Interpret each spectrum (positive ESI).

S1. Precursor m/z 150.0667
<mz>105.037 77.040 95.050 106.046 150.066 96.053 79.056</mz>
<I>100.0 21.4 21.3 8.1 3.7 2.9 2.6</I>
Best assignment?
Ion C7H8N3O+, likely [M+H]+ of C7H7N3O; structure open. Much of the strong signal is not assigned to this ion. Observed at 2.8 min.

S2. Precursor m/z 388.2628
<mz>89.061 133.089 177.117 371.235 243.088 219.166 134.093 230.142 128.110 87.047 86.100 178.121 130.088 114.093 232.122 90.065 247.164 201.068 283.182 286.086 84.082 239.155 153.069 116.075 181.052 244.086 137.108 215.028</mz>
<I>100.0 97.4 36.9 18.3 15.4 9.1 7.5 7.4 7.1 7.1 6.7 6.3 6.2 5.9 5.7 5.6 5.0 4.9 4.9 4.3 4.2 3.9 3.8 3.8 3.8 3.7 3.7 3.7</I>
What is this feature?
Losses from the precursor: NH3 to 371.235. Fragments with one fitting formula: 89.061 C4H9O2+. Often a marker: 89.061 (polyethylene glycol unit); isomers are possible. Observed at 2.8 min.

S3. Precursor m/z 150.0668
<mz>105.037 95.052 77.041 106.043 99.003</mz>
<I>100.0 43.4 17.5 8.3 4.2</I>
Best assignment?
Ion C7H8N3O+, likely [M+H]+ of C7H7N3O; structure open. Much of the strong signal is not assigned to this ion. Observed at 2.9 min.

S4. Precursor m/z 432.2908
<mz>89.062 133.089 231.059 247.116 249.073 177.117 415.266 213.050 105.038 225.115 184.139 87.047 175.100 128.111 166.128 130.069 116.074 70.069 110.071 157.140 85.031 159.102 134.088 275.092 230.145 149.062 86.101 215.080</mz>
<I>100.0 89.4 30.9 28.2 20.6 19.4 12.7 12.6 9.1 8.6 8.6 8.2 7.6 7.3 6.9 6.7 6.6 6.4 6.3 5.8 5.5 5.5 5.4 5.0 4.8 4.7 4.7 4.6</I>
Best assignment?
Tentative composition C24H38N3O4+. A better scan would help confirm this. (p = 0.74). Observed at 3.0 min.
Assigned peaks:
  m/z 110.071 C5H8N3+
  m/z 159.102 C8H15O3+
  m/z 215.080 C12H11N2O2+

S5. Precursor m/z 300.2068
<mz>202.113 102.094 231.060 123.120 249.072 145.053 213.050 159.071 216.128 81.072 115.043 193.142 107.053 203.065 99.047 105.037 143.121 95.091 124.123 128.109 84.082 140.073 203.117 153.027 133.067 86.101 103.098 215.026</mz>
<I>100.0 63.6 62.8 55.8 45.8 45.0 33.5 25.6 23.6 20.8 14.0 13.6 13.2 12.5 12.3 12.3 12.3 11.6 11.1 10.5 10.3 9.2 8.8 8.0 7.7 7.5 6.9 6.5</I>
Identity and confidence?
Fragments with one fitting formula: 84.082 C5H10N+, 81.072 C6H9+. Observed at 3.0 min.

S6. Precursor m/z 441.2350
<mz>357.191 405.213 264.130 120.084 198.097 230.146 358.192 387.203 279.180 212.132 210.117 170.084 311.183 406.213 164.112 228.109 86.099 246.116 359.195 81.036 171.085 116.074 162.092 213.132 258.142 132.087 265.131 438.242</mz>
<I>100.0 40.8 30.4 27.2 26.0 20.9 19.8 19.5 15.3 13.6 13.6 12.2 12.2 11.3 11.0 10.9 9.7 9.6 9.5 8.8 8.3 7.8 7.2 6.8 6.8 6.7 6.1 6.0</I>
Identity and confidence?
Losses from the precursor: 2 H2O to 405.213, 3 H2O to 387.203, C6H10O5 to 279.180. Observed at 3.0 min.

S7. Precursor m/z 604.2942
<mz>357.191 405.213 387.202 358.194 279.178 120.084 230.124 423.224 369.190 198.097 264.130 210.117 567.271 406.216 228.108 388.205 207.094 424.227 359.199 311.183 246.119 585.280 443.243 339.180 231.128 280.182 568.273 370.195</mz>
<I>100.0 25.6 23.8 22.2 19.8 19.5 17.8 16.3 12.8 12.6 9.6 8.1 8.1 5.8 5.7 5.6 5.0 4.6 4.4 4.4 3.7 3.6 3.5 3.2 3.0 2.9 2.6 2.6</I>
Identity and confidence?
Tentative formulas, best first: C32H46NO8S+ (100% of fragment height). Observed at 3.0 min.

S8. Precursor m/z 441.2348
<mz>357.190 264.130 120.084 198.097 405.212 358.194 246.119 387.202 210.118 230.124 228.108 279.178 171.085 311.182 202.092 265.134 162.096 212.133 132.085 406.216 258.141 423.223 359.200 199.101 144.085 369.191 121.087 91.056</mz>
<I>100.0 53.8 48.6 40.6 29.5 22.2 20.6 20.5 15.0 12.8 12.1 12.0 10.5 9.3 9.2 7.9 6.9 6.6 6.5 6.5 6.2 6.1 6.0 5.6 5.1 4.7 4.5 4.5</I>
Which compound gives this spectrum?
Losses from the precursor: 2 H2O to 405.212, 3 H2O to 387.202, C6H10O5 to 279.178. Tentative formulas, best first: C24H33N4O2S+ (100% of fragment height). Observed at 3.1 min.

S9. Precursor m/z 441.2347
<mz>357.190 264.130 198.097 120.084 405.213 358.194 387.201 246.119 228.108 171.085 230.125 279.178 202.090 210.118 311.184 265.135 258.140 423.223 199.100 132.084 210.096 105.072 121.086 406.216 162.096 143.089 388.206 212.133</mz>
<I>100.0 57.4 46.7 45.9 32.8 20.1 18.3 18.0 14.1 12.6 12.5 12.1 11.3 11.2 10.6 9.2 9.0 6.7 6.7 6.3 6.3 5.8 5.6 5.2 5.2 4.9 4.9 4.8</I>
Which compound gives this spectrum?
Losses from the precursor: 2 H2O to 405.213, 3 H2O to 387.201. Observed at 3.1 min.

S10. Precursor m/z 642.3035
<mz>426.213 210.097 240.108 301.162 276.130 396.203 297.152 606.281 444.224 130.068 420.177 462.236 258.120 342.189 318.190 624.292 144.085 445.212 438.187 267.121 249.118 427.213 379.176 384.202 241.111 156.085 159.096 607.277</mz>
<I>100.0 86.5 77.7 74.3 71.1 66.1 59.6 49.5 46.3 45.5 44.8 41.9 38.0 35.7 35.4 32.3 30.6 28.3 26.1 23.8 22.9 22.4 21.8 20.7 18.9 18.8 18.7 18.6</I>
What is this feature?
Losses from the precursor: H2O to 624.292, 2 H2O to 606.281, C6H12O6 to 462.236. Tentative formulas, best first: C30H48N3O10S+ (100% of fragment height). Observed at 3.1 min.

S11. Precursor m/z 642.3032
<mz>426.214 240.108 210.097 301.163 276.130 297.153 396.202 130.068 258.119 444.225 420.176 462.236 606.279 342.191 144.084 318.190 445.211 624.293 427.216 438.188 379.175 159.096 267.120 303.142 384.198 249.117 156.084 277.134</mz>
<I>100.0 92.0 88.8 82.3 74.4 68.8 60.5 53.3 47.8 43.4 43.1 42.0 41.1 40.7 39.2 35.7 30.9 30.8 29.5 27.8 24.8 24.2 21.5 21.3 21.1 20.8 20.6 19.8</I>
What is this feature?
Losses from the precursor: H2O to 624.293, 2 H2O to 606.279, C6H12O6 to 462.236. Observed at 3.1 min.

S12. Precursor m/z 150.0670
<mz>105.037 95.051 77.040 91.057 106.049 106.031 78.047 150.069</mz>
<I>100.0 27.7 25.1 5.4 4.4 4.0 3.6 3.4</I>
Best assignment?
Ion C7H8N3O+, likely [M+H]+ of C7H7N3O; structure open. Much of the strong signal is not assigned to this ion. Observed at 3.2 min.

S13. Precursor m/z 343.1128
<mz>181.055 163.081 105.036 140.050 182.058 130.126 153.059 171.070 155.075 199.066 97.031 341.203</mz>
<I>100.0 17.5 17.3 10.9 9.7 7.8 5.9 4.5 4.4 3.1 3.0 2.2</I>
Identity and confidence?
Tentative formulas, best first: C18H19N2O3S+ (85% of fragment height). Observed at 3.3 min.

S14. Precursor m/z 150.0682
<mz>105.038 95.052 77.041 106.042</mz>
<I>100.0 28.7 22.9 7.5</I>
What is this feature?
Tentative composition C7H8N3O+. A better scan would help confirm this. Much of the strong signal is not assigned to this ion. Observed at 3.7 min.

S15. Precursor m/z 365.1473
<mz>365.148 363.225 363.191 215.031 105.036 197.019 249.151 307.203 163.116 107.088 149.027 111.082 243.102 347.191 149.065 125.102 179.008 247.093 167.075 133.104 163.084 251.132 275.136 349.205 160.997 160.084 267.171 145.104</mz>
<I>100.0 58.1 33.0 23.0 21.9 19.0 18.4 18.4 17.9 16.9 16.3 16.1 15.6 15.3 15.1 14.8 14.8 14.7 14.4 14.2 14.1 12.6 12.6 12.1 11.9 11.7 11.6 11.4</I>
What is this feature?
Losses from the precursor: H3PO4 to 267.171. Fragments with one fitting formula: 111.082 C7H11O+. Observed at 4.5 min.

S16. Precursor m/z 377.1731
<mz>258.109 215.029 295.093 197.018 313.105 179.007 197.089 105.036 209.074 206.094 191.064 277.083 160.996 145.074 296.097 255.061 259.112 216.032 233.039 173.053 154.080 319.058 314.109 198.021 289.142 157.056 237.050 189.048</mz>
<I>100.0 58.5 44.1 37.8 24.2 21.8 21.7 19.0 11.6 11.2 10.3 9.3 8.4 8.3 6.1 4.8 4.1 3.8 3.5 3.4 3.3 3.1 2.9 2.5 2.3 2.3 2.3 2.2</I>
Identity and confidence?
Tentative composition C19H30KO5+. This ion alone may not settle the call. Much of the strong signal is not assigned to this ion. Observed at 4.6 min.

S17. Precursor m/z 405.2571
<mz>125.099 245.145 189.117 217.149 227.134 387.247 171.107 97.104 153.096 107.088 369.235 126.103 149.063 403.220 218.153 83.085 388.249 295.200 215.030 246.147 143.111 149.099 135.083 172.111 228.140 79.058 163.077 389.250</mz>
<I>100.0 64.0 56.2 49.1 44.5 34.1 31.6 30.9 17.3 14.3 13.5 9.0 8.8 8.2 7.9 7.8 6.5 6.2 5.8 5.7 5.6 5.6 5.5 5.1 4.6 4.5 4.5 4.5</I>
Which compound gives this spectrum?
Losses from the precursor: H2O to 387.247, 2 H2O to 369.235. Fragments with one fitting formula: 83.085 C6H11+. Observed at 4.7 min.

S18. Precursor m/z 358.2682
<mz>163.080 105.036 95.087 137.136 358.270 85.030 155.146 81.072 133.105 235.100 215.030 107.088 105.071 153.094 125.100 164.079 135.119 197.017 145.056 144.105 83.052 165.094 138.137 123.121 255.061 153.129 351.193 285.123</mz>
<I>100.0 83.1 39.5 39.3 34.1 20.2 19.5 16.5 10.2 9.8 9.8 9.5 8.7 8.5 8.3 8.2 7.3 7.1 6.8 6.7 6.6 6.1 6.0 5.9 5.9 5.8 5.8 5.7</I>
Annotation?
Fragments with one fitting formula: 153.129 C10H17O+, 95.087 C7H11+, 81.072 C6H9+. Observed at 4.7 min.

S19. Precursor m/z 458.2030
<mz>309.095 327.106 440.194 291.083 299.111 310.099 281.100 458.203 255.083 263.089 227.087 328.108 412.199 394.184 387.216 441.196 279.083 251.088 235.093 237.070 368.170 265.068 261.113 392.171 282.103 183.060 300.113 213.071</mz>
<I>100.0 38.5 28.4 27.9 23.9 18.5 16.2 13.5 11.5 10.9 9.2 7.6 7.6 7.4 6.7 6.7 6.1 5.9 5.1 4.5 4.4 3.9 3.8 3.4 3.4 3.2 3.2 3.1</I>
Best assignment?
Losses from the precursor: H2O to 440.194. Observed at 4.7 min.

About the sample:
Organism or sample type: Homo sapiens
Acquired on: maXis
Preparation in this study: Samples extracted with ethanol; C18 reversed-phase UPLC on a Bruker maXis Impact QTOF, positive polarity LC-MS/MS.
Material: feces
Clinical group: healthy late preterm infant
Method: C18 RP-UPLC maXis Impact positive mode
